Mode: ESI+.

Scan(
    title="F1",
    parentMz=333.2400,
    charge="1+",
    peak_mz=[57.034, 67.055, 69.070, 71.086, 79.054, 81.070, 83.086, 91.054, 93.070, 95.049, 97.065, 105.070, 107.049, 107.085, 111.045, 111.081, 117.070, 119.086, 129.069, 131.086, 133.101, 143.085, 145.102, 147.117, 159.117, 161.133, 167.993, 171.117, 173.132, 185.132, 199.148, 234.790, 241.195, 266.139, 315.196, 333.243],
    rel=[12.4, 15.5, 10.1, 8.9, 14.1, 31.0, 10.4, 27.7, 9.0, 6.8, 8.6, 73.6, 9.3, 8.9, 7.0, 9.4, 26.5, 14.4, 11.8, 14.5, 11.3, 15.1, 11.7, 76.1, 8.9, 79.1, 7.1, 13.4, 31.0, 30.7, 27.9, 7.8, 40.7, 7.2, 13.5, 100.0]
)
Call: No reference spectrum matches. Ranked ion formulas (unconfirmed): C19H34NaO3+ (score 0.09, explains 86%). By mass alone: 173.132 C13H17+, 133.101 C10H13+, 131.086 C10H11+, 129.069 C10H9+, 119.086 C9H11+, 117.070 C9H9+, 111.081 C7H11O+, 111.045 C6H7O2+, 107.085 C8H11+, 107.049 C7H7O+, 105.070 C8H9+, 97.065 C6H9O+, 95.049 C6H7O+, 93.070 C7H9+, 91.054 C7H7+, 83.086 C6H11+, 81.070 C6H9+, 79.054 C6H7+, 71.086 C5H11+, 69.070 C5H9+, 67.055 C5H7+, 57.034 C3H5O+. Often a marker: 91.054 (benzyl or tropylium); isomers are possible. Eluted at 5.2 min.

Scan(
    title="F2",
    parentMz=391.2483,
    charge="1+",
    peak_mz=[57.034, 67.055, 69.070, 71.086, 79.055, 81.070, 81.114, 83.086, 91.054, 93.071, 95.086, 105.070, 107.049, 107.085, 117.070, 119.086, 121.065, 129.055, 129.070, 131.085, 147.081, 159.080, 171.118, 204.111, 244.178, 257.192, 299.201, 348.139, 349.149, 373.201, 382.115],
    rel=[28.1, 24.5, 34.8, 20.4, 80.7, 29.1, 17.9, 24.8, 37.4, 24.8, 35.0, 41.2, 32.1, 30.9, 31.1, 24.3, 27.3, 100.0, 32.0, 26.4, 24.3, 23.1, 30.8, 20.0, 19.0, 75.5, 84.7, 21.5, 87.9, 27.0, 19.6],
    assignment=["C3H5O+", "C5H7+", "C5H9+", "C5H11+", "C6H7+", "C6H9+", "", "C6H11+", "C7H7+", "C7H9+", "C7H11+", "C8H9+", "C7H7O+", "C8H11+", "C9H9+", "C9H11+", "C8H9O+", "C6H9O3+", "C10H9+", "C10H11+", "C10H11O+", "C11H11O+", "", "", "", "", "C20H27O2+", "", "", "", ""]
)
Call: Tentative composition C23H35O5+. Estimated probability 0.88. Eluted at 5.2 min.

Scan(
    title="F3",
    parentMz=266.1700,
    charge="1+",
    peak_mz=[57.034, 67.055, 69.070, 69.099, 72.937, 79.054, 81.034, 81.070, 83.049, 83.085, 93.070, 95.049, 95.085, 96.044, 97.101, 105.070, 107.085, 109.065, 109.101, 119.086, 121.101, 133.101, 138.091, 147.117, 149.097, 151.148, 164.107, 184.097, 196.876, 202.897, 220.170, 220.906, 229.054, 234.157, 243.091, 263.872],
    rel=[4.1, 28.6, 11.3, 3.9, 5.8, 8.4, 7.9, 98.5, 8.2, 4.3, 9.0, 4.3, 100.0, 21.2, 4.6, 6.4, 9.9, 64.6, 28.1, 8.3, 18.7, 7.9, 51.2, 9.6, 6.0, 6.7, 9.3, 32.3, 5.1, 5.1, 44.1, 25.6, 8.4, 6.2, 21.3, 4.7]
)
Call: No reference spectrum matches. Formula: undetermined. By mass alone: 151.148 C11H19+, 147.117 C11H15+, 133.101 C10H13+, 121.101 C9H13+, 119.086 C9H11+, 109.101 C8H13+, 107.085 C8H11+, 105.070 C8H9+, 95.085 C7H11+, 93.070 C7H9+, 81.070 C6H9+, 79.054 C6H7+, 69.070 C5H9+, 67.055 C5H7+. Eluted at 5.2 min.

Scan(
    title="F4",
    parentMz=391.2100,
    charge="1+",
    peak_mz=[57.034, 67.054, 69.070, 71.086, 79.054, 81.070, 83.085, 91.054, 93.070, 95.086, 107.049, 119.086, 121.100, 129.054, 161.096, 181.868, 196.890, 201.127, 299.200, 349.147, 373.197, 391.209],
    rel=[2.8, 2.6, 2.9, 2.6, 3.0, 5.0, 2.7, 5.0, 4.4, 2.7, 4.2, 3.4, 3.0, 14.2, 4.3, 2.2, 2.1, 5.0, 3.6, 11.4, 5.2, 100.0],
    assignment=["C3H5O+", "C5H7+", "C5H9+", "C5H11+", "C6H7+", "C6H9+", "C6H11+", "C7H7+", "C7H9+", "C7H11+", "C7H7O+", "C9H11+", "C9H13+", "C6H9O3+", "C11H13O+", "", "", "C14H17O+", "C20H27O2+", "", "C20H30NaO5+", "C20H32NaO6+ (precursor)"]
)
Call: Tentative composition C20H32NaO6+. A better scan would help confirm this. Estimated probability 0.80. Eluted at 5.2 min.

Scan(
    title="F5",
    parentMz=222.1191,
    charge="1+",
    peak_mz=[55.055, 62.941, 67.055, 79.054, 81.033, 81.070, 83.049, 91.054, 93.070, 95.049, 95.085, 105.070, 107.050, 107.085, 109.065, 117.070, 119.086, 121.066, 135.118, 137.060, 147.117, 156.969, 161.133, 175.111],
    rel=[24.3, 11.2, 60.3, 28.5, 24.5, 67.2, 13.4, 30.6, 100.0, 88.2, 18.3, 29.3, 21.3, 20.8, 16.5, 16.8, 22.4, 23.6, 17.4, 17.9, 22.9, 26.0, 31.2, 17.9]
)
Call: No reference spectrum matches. Formula: undetermined. By mass alone: 147.117 C11H15+. Eluted at 5.3 min.

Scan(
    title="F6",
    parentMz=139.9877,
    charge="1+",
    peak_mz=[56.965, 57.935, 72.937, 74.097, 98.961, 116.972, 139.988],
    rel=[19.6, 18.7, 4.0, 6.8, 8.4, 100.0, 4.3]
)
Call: Reads as inorganic or metal-containing ion. Estimated probability 0.80. Eluted at 5.3 min.

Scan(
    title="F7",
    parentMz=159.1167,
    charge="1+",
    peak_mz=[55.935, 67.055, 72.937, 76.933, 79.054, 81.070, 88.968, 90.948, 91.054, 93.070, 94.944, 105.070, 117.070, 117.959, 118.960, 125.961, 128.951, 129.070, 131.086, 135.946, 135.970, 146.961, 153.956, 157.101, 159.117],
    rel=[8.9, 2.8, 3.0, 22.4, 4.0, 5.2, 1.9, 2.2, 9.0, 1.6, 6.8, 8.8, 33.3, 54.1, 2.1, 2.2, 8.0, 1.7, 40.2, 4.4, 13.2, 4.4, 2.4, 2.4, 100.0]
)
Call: The ion is C12H15+. Eluted at 5.3 min.

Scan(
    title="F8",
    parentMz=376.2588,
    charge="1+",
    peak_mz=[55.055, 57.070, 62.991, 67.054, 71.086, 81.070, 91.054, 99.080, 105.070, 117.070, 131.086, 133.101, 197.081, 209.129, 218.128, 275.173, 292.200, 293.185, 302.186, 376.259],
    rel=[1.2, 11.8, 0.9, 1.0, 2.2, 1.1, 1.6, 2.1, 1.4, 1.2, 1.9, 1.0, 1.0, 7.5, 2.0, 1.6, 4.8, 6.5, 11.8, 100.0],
    assignment=["C4H7+", "C4H9+ (*C(C)(C)C)", "", "C5H7+", "C5H11+", "C6H9+", "C7H7+", "C6H11O+", "C8H9+", "C9H9+", "C10H11+", "C10H13+", "", "", "C12H16N3O+", "", "", "C16H25N2O3+", "C17H24N3O2+", "C21H34N3O3+ (precursor)"]
)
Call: Likely CC(C)(C)C(=O)Nc1cc(NC(=O)C(C)(C)C)cc(NC(=O)C(C)(C)C)c1 (C21H33N3O3, [M+H]+). Class: Benzene and substituted derivatives. Estimated probability 0.71. Eluted at 5.3 min.
Structure candidates for C21H33N3O3 [M+H]+, most likely first: CC(C)(C)C(=O)Nc1cc(NC(=O)C(C)(C)C)cc(NC(=O)C(C)(C)C)c1: 0.71; not listed: 0.29

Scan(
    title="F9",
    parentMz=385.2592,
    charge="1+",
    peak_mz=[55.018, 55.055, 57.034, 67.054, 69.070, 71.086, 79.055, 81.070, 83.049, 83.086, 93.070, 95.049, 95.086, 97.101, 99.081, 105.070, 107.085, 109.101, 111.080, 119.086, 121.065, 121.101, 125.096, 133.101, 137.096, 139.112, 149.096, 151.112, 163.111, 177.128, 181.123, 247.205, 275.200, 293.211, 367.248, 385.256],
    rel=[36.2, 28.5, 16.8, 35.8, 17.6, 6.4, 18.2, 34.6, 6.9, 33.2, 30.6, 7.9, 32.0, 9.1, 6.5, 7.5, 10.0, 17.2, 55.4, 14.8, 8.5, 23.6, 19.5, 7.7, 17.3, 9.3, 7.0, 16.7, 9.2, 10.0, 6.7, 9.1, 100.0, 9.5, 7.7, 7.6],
    assignment=["C3H3O+", "C4H7+", "C3H5O+", "C5H7+", "C5H9+", "C5H11+", "C6H7+", "C6H9+", "C5H7O+", "C6H11+", "C7H9+", "C6H7O+", "C7H11+", "C7H13+", "C6H11O+", "C8H9+", "C8H11+", "C8H13+", "C7H11O+", "C9H11+", "C8H9O+", "C9H13+", "C8H13O+", "C10H13+", "C9H13O+", "C9H15O+", "C10H13O+", "C10H15O+", "C11H15O+", "C12H17O+", "C11H17O2+", "C17H27O+", "C18H27O2+", "C18H29O3+", "C21H35O5+", "C21H37O6+ (precursor)"]
)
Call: Likely formula C21H36O6 ([M+H]+, ion C21H37O6+). Estimated probability 0.76. Eluted at 5.3 min.

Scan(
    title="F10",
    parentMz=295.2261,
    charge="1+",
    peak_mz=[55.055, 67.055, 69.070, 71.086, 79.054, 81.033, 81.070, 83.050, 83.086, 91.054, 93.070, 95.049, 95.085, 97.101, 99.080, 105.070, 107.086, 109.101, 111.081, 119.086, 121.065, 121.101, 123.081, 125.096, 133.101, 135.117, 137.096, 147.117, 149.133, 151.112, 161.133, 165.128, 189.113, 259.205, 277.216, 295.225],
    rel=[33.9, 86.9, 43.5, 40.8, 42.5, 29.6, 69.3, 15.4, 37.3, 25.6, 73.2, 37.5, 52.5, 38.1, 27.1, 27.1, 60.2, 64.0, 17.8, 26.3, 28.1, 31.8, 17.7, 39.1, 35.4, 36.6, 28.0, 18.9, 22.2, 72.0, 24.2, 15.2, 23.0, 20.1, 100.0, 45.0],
    assignment=["C4H7+", "C5H7+", "C5H9+", "C5H11+", "C6H7+", "C5H5O+", "C6H9+", "C5H7O+", "C6H11+", "C7H7+", "C7H9+", "C6H7O+", "C7H11+", "C7H13+", "C6H11O+", "C8H9+", "C8H11+", "C8H13+", "C7H11O+", "C9H11+", "C8H9O+", "C9H13+", "C8H11O+", "C8H13O+", "C10H13+", "C10H15+", "C9H13O+", "C11H15+", "C11H17+", "C10H15O+", "C12H17+", "C11H17O+", "", "C18H27O+", "C18H29O2+", "C18H31O3+ (precursor)"]
)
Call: Likely formula C18H30O3 ([M+H]+, ion C18H31O3+). Class: Fatty Acyls. Estimated probability 0.97. Eluted at 5.4 min.

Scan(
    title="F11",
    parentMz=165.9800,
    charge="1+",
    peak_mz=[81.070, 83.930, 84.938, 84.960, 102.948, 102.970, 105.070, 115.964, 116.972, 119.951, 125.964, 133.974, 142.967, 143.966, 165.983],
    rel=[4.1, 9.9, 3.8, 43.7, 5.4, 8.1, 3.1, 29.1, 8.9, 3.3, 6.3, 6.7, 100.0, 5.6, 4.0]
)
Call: Reads as inorganic or metal-containing ion. Estimated probability 0.80. Eluted at 5.4 min.

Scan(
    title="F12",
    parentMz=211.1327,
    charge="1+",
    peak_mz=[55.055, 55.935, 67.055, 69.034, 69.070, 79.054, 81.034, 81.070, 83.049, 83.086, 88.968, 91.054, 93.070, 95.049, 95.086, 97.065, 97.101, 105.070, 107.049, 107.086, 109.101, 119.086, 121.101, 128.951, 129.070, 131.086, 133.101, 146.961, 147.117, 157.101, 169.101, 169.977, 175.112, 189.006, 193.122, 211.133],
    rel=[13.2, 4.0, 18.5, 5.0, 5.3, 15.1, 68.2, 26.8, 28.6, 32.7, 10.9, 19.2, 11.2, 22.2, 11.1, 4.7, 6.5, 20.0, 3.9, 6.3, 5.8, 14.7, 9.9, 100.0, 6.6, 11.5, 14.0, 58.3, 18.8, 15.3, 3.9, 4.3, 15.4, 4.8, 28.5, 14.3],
    assignment=["C4H7+", "", "C5H7+", "C4H5O+", "C5H9+", "C6H7+", "C5H5O+", "C6H9+", "C5H7O+", "C6H11+", "", "C7H7+", "C7H9+", "C6H7O+", "C7H11+", "C6H9O+", "C7H13+", "C8H9+", "", "C8H11+", "C8H13+", "C9H11+", "C9H13+", "", "C10H9+", "C10H11+", "C10H13+", "", "C11H15+", "C12H13+", "", "", "C12H15O+", "", "C12H17O2+", "C12H19O3+ (precursor)"]
)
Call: Likely formula C12H18O3 ([M+H]+, ion C12H19O3+). Estimated probability 0.93. Eluted at 5.4 min.
Structure candidates for C12H18O3 [M+H]+, most likely first: 2-furan-octanoic acid, O=C(O)CCCCCCCc1ccco1: 0.44; not listed: 0.56

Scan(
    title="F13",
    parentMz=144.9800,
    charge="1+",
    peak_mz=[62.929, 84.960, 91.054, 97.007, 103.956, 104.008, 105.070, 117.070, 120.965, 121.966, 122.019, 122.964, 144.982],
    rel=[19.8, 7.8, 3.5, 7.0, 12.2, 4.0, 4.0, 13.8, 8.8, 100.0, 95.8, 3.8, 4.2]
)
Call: Reads as inorganic or metal-containing ion. Estimated probability 0.80. Eluted at 5.4 min.

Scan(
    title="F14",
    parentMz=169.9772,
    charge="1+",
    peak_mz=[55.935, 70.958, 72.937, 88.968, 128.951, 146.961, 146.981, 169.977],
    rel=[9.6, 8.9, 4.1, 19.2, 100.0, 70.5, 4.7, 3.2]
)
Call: Reads as inorganic or metal-containing ion. Estimated probability 0.80. Eluted at 5.4 min.

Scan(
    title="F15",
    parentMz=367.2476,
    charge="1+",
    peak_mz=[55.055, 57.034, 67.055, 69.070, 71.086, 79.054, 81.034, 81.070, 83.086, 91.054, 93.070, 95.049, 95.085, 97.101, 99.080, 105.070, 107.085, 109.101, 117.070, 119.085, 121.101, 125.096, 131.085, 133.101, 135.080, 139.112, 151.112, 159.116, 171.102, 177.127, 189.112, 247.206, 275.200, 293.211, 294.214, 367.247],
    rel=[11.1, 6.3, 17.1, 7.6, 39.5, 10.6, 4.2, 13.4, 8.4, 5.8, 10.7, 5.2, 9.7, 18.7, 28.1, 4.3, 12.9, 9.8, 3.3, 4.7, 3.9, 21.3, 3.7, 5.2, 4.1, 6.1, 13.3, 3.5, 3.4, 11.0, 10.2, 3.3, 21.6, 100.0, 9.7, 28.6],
    assignment=["C4H7+", "C3H5O+", "C5H7+", "C5H9+", "C5H11+", "C6H7+", "C5H5O+", "C6H9+", "C6H11+", "C7H7+", "C7H9+", "C6H7O+", "C7H11+", "C7H13+", "C6H11O+", "C8H9+", "C8H11+", "C8H13+", "", "C9H11+", "", "C8H13O+", "", "C10H13+", "C9H11O+", "C9H15O+", "C10H15O+", "", "", "C12H17O+", "C9H17O4+", "", "C18H27O2+", "C18H29O3+", "", "C21H35O5+ (precursor)"]
)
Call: Tentative composition C21H35O5+. Estimated probability 0.85. Eluted at 5.4 min.

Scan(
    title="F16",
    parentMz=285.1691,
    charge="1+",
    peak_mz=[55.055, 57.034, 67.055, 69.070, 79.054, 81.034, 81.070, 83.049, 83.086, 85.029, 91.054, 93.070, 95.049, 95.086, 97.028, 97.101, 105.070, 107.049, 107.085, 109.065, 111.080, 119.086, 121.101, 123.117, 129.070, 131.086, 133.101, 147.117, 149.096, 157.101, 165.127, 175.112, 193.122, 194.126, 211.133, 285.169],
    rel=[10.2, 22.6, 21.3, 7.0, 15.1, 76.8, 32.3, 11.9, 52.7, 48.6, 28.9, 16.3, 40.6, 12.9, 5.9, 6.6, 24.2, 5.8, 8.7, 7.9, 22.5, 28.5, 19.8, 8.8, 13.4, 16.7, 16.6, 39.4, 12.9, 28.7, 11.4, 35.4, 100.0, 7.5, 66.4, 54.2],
    assignment=["C4H7+", "C3H5O+", "C5H7+", "C5H9+", "C6H7+", "C5H5O+", "C6H9+", "C5H7O+", "C6H11+", "C4H5O2+", "C7H7+", "C7H9+", "C6H7O+", "C7H11+", "C5H5O2+", "C7H13+", "C8H9+", "C7H7O+", "C8H11+", "C7H9O+", "C7H11O+", "C9H11+", "C9H13+", "C9H15+", "C10H9+", "C10H11+", "C10H13+", "C11H15+", "C10H13O+", "C12H13+", "C11H17O+", "C12H15O+", "C12H17O2+", "", "C12H19O3+", "C15H25O5+ (precursor)"]
)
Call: Likely formula C15H24O5 ([M+H]+, ion C15H25O5+). Class: Fatty Acyls. Estimated probability 0.73. Eluted at 5.4 min.
Structure candidates for C15H24O5 [M+H]+, most likely first: O=C(CCCCCCCc1ccco1)OCC(O)CO (in silico): 0.11; CCC=CCC1C(=O)CCC1CC(=O)OCC(O)CO: 0.10; not listed: 0.79

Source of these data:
Organism or sample type: Mus musculus
Mass spectrometer: Q Exactive
Sex: female
Material: kidney
Extract: methanol-water (1:1)
Method: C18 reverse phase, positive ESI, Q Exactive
Data set: ABX 3D Mouse Plates 17-21
